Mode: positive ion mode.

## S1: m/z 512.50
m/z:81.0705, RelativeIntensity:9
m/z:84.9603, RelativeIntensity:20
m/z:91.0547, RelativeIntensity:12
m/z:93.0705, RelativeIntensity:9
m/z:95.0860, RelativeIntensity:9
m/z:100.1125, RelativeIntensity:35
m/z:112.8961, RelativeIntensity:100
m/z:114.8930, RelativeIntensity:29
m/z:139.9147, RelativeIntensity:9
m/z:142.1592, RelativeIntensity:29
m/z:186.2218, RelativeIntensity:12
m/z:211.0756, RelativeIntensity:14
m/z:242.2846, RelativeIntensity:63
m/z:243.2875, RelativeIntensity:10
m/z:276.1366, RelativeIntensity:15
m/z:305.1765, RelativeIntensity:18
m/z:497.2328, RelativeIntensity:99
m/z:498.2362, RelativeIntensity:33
Likely inorganic or metal-containing ion. This scan alone may not settle the call. (p = 0.78). Retention time: 8.9 min.

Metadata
Species named by the depositors: Water
Preparation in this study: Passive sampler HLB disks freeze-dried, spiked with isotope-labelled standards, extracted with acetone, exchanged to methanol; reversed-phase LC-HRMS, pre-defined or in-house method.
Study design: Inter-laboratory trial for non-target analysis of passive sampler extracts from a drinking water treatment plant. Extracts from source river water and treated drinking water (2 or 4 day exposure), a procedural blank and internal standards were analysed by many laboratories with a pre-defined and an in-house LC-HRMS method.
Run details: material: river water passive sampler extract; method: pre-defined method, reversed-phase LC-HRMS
